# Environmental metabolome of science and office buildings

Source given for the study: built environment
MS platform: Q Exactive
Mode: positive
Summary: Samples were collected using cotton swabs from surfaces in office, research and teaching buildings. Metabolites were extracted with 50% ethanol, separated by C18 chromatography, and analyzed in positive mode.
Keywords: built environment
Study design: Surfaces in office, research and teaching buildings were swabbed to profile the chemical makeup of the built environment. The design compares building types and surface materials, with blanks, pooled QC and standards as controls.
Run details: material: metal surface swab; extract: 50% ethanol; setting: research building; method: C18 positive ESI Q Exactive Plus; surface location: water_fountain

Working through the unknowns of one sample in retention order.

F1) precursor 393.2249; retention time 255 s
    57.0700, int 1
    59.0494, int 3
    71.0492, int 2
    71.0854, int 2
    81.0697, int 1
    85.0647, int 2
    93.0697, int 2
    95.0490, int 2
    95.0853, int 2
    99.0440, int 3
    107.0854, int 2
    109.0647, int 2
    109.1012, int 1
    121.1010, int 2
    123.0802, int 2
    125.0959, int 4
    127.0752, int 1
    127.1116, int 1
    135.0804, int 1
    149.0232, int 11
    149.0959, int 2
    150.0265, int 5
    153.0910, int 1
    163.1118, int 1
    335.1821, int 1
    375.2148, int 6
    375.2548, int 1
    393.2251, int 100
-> Losses from the precursor: H2O to 375.2148. By mass alone: 163.1118 C11H15O+, 153.0910 C9H13O2+, 149.0959 C10H13O+, 135.0804 C9H11O+, 127.1116 C8H15O+, 127.0752 C7H11O2+, 125.0959 C8H13O+, 123.0802 C8H11O+, 121.1010 C9H13+, 109.1012 C8H13+, 109.0647 C7H9O+, 107.0854 C8H11+, 99.0440 C5H7O2+, 95.0853 C7H11+, 95.0490 C6H7O+, 93.0697 C7H9+, 85.0647 C5H9O+, 81.0697 C6H9+, 71.0854 C5H11+, 71.0492 C4H7O+, 59.0494 C3H7O+, 57.0700 C4H9+.

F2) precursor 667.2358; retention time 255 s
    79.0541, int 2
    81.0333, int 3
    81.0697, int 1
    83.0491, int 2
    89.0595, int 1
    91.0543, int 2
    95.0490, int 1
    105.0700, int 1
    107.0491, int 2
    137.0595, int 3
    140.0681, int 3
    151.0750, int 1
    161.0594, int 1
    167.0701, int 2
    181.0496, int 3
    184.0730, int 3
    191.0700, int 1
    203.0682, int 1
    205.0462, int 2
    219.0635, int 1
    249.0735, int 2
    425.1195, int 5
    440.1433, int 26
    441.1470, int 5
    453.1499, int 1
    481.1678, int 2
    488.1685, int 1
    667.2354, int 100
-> [M+Na]+ of C33H40O13; a weak lead is COc1cc(C(O)C(CO)Oc2c(OC)cc(C3OCC4C(c5cc(OC)c(O)c(OC)c5)OCC34)cc2OC)cc(OC)c1O or something close to it. Likely class: Furanoid lignans.
Candidates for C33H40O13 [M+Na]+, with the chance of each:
- COc1cc(C(O)C(CO)Oc2c(OC)cc(C3OCC4C(c5cc(OC)c(O)c(OC)c5)OCC34)cc2OC)cc(OC)c1O 0.32
- COc1cc(C2OCC3C(c4cc(OC)c(OC(CO)C(O)c5ccc(OC)c(O)c5OC)c(OC)c4)OCC23)cc(OC)c1O 0.21
- other 0.47
Peak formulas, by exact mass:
- 79.0541: C6H7+
- 81.0333: C5H5O+
- 81.0697: C6H9+
- 83.0491: C5H7O+
- 89.0595: C4H9O2+
- 91.0543: C7H7+
- 95.0490: C6H7O+
- 105.0700: C8H9+
- 107.0491: C7H7O+
- 137.0595: C8H9O2+
- 151.0750: C9H11O2+
- 161.0594: C10H9O2+
- 167.0701: C9H11O3+
- 181.0496: C9H9O4+
- 184.0730: C9H12O4+•
- 191.0700: C11H11O3+
- 203.0682: C10H12NaO3+
- 205.0462: C9H10NaO4+
- 219.0635: C10H12NaO4+
- 249.0735: C11H14NaO5+
- 425.1195: C21H22NaO8+
- 440.1433: C22H25NaO8+•
- 481.1678: C21H30NaO11+
- 667.2354: C33H40NaO13+ precursor

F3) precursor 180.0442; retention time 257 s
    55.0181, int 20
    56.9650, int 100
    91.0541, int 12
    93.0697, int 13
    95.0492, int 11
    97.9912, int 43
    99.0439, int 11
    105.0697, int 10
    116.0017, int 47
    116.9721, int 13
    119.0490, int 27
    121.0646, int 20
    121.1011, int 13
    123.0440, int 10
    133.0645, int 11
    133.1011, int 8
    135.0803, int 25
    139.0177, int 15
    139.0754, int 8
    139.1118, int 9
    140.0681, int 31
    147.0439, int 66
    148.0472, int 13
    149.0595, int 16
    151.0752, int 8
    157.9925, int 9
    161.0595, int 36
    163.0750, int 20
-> By mass alone: 105.0697 C8H9+, 55.0181 C3H3O+.

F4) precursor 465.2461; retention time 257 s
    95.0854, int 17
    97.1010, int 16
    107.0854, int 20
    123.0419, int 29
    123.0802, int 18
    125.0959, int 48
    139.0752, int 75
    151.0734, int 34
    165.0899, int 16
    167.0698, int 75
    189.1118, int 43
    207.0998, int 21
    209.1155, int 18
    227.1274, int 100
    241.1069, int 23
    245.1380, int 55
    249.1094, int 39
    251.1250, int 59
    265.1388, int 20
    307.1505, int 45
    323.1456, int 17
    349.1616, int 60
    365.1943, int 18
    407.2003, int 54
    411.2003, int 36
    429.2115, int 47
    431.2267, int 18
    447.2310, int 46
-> By mass alone: 139.0752 C8H11O2+, 125.0959 C8H13O+, 123.0802 C8H11O+, 107.0854 C8H11+, 97.1010 C7H13+, 95.0854 C7H11+.

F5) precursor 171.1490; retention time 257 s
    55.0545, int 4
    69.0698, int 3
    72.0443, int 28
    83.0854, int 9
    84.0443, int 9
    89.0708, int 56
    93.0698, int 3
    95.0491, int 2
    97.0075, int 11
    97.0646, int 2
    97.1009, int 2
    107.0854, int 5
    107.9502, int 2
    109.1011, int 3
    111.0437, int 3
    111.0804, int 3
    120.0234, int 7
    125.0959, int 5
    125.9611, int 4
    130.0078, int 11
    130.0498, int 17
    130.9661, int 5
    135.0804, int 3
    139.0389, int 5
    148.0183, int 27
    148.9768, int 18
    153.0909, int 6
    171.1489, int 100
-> [M+H]+ of C9H18N2O; a weak lead is 3-Cyclohexyl-1,1-dimethylurea, CN(C)C(=O)NC1CCCCC1 or something close to it.
Candidates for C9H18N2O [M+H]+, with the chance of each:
- 3-Cyclohexyl-1,1-dimethylurea, CN(C)C(=O)NC1CCCCC1 0.47
- other 0.53
Peak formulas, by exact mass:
- 55.0545: C4H7+
- 69.0698: C5H9+
- 72.0443: C3H6NO+ (loss of C6H13N)
- 83.0854: C6H11+ (loss of C3H8N2O)
- 84.0443: C4H6NO+ (loss of C5H13N)
- 89.0708: C3H9N2O+ (loss of C6H10)
- 93.0698: C7H9+ (loss of C2H10N2O)
- 97.1009: C7H13+ (loss of C2H6N2O)
- 107.0854: C8H11+ (loss of CH8N2O)
- 109.1011: C8H13+ (loss of CH6N2O)
- 111.0804: C7H11O+ (loss of C2H8N2)
- 125.0959: C8H13O+ (loss of CH6N2)
- 171.1489: C9H19N2O+ precursor

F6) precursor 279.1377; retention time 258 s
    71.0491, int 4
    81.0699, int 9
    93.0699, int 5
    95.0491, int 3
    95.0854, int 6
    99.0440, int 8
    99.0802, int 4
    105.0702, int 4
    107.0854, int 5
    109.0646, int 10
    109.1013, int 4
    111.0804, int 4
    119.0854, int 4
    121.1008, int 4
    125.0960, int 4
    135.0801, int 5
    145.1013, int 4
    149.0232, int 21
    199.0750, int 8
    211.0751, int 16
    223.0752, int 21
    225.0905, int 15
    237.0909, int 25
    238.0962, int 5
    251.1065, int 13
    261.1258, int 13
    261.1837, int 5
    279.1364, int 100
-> Ion C19H19O2+, likely [M+H]+ of C19H18O2; structure open.
Candidates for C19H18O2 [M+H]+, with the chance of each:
- Oc1ccc2cc1-c1cc(ccc1O)CCC=CC=CC2 0.20
- Oc1ccc2cc1Oc1ccc(cc1)CCC=CC=CC2 0.08
- other 0.72
Peak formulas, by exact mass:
- 71.0491: C4H7O+
- 81.0699: C6H9+
- 93.0699: C7H9+
- 95.0491: C6H7O+
- 95.0854: C7H11+
- 99.0440: C5H7O2+
- 99.0802: C6H11O+
- 105.0702: C8H9+
- 107.0854: C8H11+
- 109.0646: C7H9O+
- 109.1013: C8H13+
- 111.0804: C7H11O+
- 119.0854: C9H11+
- 121.1008: C9H13+
- 125.0960: C8H13O+
- 135.0801: C9H11O+
- 145.1013: C11H13+
- 199.0750: C13H11O2+ (loss of C6H8)
- 211.0751: C14H11O2+ (loss of C5H8)
- 223.0752: C15H11O2+ (loss of C4H8)
- 225.0905: C15H13O2+ (loss of C4H6)
- 237.0909: C16H13O2+ (loss of C3H6)
- 251.1065: C17H15O2+ (loss of C2H4)
- 279.1364: C19H19O2+ precursor

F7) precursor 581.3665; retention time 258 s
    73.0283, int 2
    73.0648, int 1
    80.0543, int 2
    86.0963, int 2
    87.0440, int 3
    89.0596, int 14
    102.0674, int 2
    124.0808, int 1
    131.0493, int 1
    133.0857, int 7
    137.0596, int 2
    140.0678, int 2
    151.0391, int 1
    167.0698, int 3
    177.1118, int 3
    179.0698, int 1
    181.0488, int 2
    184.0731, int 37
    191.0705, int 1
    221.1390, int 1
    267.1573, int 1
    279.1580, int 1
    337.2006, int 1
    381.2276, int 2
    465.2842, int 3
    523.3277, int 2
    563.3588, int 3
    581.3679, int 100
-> Ranked ion formulas (unconfirmed): C32H53O9+, score 0.70. If right, neutral C32H52O9, [M+H]+. If C32H53O9+: peaks explained: 563.3588 C32H51O8+, 465.2842 C26H41O7+, 381.2276 C21H33O6+, 181.0488 C9H9O4+, 167.0698 C9H11O3+, 137.0596 C8H9O2+, 87.0440 C4H7O2+, 73.0283 C3H5O2+.

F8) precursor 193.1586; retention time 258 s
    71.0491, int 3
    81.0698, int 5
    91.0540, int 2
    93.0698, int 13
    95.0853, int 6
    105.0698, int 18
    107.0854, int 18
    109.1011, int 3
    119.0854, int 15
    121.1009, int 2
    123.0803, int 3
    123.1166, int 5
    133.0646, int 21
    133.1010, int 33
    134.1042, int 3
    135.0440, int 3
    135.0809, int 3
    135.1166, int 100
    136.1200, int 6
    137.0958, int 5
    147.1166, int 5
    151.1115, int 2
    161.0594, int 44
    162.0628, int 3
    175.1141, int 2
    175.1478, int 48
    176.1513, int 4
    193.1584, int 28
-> Ion C13H21O+, likely [M+H]+ of C13H20O; structure open.
Candidates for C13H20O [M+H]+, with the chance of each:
- Ionone, CC(=O)C=CC1C(C)=CCCC1(C)C 0.05
- 1-(3-methyl-6-prop-1-en-2-ylcyclohex-2-en-1-yl)propan-2-one, C=C(C)C1CCC(C)=CC1CC(C)=O 0.05
- pseudoionone, CC(=O)C=CC=C(C)CCC=C(C)C 0.04
- other 0.86
Peak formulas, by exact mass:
- 81.0698: C6H9+
- 93.0698: C7H9+
- 95.0853: C7H11+ (loss of C6H10O)
- 105.0698: C8H9+ (loss of C5H12O)
- 107.0854: C8H11+ (loss of C5H10O)
- 119.0854: C9H11+ (loss of C4H10O)
- 123.1166: C9H15+ (loss of C4H6O)
- 133.1010: C10H13+ (loss of C3H8O)
- 135.1166: C10H15+ (loss of C3H6O)
- 137.0958: C9H13O+ (loss of C4H8)
- 147.1166: C11H15+ (loss of C2H6O)
- 175.1478: C13H19+ (loss of H2O)
- 193.1584: C13H21O+ precursor

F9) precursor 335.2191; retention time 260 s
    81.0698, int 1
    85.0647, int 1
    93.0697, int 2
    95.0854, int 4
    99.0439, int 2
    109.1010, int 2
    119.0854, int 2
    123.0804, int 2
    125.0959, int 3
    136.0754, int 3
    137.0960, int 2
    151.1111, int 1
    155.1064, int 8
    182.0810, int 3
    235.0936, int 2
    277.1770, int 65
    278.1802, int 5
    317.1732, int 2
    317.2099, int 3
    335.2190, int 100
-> Ion formula probably C18H32NaO4+. The call may need more than this one scan.
Peak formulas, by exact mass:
- 95.0854: C7H11+
- 155.1064: C9H15O2+
- 277.1770: C15H26NaO3+ (loss of C3H6O)
- 335.2190: C18H32NaO4+ precursor

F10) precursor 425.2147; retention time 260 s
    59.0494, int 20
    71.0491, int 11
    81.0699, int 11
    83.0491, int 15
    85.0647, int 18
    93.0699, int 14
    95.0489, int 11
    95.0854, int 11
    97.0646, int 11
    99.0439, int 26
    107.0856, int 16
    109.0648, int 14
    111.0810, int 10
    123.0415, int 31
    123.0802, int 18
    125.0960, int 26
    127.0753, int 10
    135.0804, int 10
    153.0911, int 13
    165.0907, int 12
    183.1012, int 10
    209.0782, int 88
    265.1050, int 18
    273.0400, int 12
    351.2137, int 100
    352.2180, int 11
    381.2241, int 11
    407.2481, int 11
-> Losses from the precursor: CO2 to 381.2241, C2H2O3 to 351.2137. By mass alone: 153.0911 C9H13O2+, 135.0804 C9H11O+, 127.0753 C7H11O2+, 125.0960 C8H13O+, 123.0802 C8H11O+, 109.0648 C7H9O+, 107.0856 C8H11+, 99.0439 C5H7O2+, 97.0646 C6H9O+, 95.0854 C7H11+, 95.0489 C6H7O+, 93.0699 C7H9+, 85.0647 C5H9O+, 83.0491 C5H7O+, 81.0699 C6H9+, 71.0491 C4H7O+, 59.0494 C3H7O+. Ranked ion formulas (unconfirmed): C20H34NaO8+, score 0.27.

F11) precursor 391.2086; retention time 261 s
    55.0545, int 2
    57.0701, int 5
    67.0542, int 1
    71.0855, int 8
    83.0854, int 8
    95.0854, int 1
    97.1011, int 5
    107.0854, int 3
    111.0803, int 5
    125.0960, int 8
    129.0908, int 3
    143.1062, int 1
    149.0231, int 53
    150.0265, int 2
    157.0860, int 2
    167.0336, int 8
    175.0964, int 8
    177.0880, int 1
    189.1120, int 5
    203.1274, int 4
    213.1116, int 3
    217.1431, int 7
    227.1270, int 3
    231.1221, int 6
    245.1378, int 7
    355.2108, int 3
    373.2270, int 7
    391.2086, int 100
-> Ion C20H32NaO6+, likely [M+Na]+ of C20H32O6; structure open.
Candidates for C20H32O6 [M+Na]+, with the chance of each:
- 1,12-dioxacyclodocosane-2,4,13,15-tetrone, O=C1CCCCCCCOC(=O)CC(=O)CCCCCCCOC(=O)C1 0.06
- O=C1CCCCC2(CCCC1)OOC1(CCCCC(=O)CCCC1)OO2 0.04
- OC1C(C2COC(C3CCCCC3)O2)OC2OC(C3CCCCC3)OC21 0.04
- Dimeric Nonactin, CC1CC2CCC(O2)C(C)C(=O)OC(C)CC2CCC(O2)C(C)C(=O)O1 0.03
- other 0.83
Peak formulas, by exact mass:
- 55.0545: C4H7+
- 57.0701: C4H9+
- 71.0855: C5H11+
- 83.0854: C6H11+
- 97.1011: C7H13+
- 107.0854: C8H11+
- 111.0803: C7H11O+
- 125.0960: C8H13O+
- 129.0908: C7H13O2+
- 149.0231: C8H5O3+
- 167.0336: C8H7O4+
- 175.0964: C8H15O4+
- 189.1120: C9H17O4+
- 203.1274: C10H19O4+
- 213.1116: C11H17O4+
- 217.1431: C11H21O4+
- 227.1270: C12H19O4+
- 231.1221: C11H19O5+
- 245.1378: C12H21O5+
- 355.2108: C19H31O6+ (loss of CHNa)
- 391.2086: C20H32NaO6+ precursor

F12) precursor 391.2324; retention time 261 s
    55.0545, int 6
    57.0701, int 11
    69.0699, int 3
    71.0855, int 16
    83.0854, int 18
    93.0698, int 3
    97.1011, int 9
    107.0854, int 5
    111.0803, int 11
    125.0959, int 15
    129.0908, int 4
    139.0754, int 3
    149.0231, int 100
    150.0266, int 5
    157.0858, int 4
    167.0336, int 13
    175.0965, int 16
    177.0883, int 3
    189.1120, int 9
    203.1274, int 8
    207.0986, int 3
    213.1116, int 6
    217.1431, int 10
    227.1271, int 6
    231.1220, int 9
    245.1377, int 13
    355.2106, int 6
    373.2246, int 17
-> Ion formula probably C19H35O8+.
Peak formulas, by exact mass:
- 55.0545: C4H7+
- 57.0701: C4H9+
- 71.0855: C5H11+
- 83.0854: C6H11+
- 97.1011: C7H13+
- 107.0854: C8H11+
- 111.0803: C7H11O+
- 125.0959: C8H13O+
- 129.0908: C7H13O2+
- 149.0231: C8H5O3+
- 157.0858: C8H13O3+
- 167.0336: C8H7O4+
- 175.0965: C8H15O4+
- 189.1120: C9H17O4+
- 203.1274: C10H19O4+
- 213.1116: C11H17O4+
- 217.1431: C11H21O4+
- 227.1271: C12H19O4+
- 231.1220: C11H19O5+
- 245.1377: C12H21O5+
- 355.2106: C19H31O6+ (loss of 2 H2O)

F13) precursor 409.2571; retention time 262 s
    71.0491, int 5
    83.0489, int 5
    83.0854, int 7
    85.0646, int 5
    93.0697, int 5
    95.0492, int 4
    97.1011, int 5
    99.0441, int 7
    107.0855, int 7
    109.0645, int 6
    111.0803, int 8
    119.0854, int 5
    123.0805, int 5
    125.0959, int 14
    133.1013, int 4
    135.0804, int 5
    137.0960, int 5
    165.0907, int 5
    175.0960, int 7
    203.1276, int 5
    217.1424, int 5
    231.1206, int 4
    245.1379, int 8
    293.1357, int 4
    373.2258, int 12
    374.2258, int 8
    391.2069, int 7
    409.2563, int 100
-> By mass alone: 137.0960 C9H13O+, 135.0804 C9H11O+, 133.1013 C10H13+, 125.0959 C8H13O+, 123.0805 C8H11O+, 119.0854 C9H11+, 111.0803 C7H11O+, 109.0645 C7H9O+, 107.0855 C8H11+, 99.0441 C5H7O2+, 97.1011 C7H13+, 95.0492 C6H7O+, 93.0697 C7H9+, 85.0646 C5H9O+, 83.0854 C6H11+, 83.0489 C5H7O+, 71.0491 C4H7O+.

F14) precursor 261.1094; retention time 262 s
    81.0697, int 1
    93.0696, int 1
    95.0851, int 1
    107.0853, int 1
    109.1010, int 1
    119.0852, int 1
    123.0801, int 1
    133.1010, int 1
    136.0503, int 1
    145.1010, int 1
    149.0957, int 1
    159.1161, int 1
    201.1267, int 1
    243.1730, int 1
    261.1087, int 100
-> Ion C13H18NaO4+, likely [M+Na]+ of C13H18O4; structure open.
Peak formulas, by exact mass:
- 81.0697: C6H9+
- 93.0696: C7H9+
- 95.0851: C7H11+
- 107.0853: C8H11+
- 109.1010: C8H13+
- 119.0852: C9H11+
- 123.0801: C8H11O+
- 133.1010: C10H13+
- 145.1010: C11H13+
- 149.0957: C10H13O+
- 159.1161: C12H15+
- 261.1087: C13H18NaO4+ precursor

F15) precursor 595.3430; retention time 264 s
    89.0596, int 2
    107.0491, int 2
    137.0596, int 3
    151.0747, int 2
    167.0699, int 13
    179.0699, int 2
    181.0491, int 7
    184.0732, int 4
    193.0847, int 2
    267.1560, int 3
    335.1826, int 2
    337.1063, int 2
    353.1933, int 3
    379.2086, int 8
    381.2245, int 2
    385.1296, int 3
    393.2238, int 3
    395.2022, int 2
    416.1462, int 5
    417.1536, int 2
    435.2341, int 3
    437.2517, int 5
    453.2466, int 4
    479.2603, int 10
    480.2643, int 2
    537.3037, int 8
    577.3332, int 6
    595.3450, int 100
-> Losses from the precursor: H2O to 577.3332. By mass alone: 137.0596 C8H9O2+, 107.0491 C7H7O+, 89.0596 C4H9O2+. Ranked ion formulas (unconfirmed): C30H52NaO10+, score 0.40.

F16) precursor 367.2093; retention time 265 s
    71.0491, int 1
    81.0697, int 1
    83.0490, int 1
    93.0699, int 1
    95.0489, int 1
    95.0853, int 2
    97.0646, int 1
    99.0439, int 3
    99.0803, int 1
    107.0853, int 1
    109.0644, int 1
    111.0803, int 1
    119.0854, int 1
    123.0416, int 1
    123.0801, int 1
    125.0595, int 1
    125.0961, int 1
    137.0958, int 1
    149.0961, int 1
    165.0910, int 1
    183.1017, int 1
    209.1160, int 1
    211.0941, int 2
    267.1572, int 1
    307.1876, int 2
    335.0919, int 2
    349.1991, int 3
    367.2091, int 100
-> Ion formula probably C20H31O6+.
Peak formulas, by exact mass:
- 71.0491: C4H7O+
- 81.0697: C6H9+
- 83.0490: C5H7O+
- 93.0699: C7H9+
- 95.0489: C6H7O+
- 95.0853: C7H11+
- 97.0646: C6H9O+
- 99.0439: C5H7O2+
- 99.0803: C6H11O+
- 107.0853: C8H11+
- 109.0644: C7H9O+
- 111.0803: C7H11O+
- 119.0854: C9H11+
- 123.0801: C8H11O+
- 125.0595: C7H9O2+
- 125.0961: C8H13O+
- 137.0958: C9H13O+
- 149.0961: C10H13O+
- 165.0910: C10H13O2+
- 183.1017: C10H15O3+
- 209.1160: C12H17O3+
- 367.2091: C20H31O6+ precursor

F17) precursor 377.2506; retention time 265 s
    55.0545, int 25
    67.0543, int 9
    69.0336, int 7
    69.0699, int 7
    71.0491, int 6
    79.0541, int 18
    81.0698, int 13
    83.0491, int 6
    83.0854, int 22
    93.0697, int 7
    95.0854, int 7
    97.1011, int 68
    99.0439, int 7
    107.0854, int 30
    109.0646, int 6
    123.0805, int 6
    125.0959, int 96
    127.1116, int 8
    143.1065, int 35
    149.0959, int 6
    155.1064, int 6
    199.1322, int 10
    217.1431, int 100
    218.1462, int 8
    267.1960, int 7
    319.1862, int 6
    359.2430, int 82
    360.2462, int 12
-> By mass alone: 155.1064 C9H15O2+, 149.0959 C10H13O+, 143.1065 C8H15O2+, 127.1116 C8H15O+, 125.0959 C8H13O+, 123.0805 C8H11O+, 109.0646 C7H9O+, 107.0854 C8H11+, 99.0439 C5H7O2+, 97.1011 C7H13+, 95.0854 C7H11+, 93.0697 C7H9+, 83.0854 C6H11+, 83.0491 C5H7O+, 81.0698 C6H9+, 79.0541 C6H7+, 71.0491 C4H7O+, 69.0699 C5H9+, 69.0336 C4H5O+, 67.0543 C5H7+, 55.0545 C4H7+.

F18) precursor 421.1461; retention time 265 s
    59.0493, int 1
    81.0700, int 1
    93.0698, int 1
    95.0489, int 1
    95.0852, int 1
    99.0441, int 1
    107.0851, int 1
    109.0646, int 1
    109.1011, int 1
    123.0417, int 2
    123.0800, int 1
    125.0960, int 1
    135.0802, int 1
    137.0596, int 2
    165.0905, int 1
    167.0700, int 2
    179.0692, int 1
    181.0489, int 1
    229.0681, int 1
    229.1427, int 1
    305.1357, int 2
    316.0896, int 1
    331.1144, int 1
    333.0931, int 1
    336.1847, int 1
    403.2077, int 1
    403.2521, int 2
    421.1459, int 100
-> Ion C19H26NaO9+, likely [M+Na]+ of C19H26O9; structure open.
Peak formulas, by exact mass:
- 59.0493: C3H7O+
- 81.0700: C6H9+
- 93.0698: C7H9+
- 95.0489: C6H7O+
- 95.0852: C7H11+
- 99.0441: C5H7O2+
- 107.0851: C8H11+
- 109.0646: C7H9O+
- 109.1011: C8H13+
- 123.0417: C5H8NaO2+
- 123.0800: C8H11O+
- 125.0960: C8H13O+
- 135.0802: C9H11O+
- 137.0596: C8H9O2+
- 165.0905: C10H13O2+
- 167.0700: C9H11O3+
- 179.0692: C10H11O3+
- 181.0489: C9H9O4+
- 229.0681: C8H14NaO6+
- 229.1427: C12H21O4+
- 305.1357: C15H22NaO5+
- 331.1144: C16H20NaO6+ (loss of C3H6O3)
- 333.0931: C15H18NaO7+ (loss of C4H8O2)
- 421.1459: C19H26NaO9+ precursor

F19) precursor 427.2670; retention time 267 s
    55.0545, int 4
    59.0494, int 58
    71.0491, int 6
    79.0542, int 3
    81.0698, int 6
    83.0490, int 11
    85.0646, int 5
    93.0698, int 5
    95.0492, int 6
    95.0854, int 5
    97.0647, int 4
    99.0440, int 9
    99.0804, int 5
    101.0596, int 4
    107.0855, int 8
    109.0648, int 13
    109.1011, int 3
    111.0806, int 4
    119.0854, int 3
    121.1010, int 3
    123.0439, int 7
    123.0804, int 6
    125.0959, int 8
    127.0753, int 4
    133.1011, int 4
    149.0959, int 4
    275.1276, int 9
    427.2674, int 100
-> By mass alone: 149.0959 C10H13O+, 133.1011 C10H13+, 127.0753 C7H11O2+, 125.0959 C8H13O+, 123.0804 C8H11O+, 123.0439 C7H7O2+, 121.1010 C9H13+, 119.0854 C9H11+, 111.0806 C7H11O+, 109.1011 C8H13+, 109.0648 C7H9O+, 107.0855 C8H11+, 101.0596 C5H9O2+, 99.0804 C6H11O+, 99.0440 C5H7O2+, 97.0647 C6H9O+, 95.0854 C7H11+, 95.0492 C6H7O+, 93.0698 C7H9+, 85.0646 C5H9O+, 83.0490 C5H7O+, 81.0698 C6H9+, 79.0542 C6H7+, 71.0491 C4H7O+, 59.0494 C3H7O+, 55.0545 C4H7+. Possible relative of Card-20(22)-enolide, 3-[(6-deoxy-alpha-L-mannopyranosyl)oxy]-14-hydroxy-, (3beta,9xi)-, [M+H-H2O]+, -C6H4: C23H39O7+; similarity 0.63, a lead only.
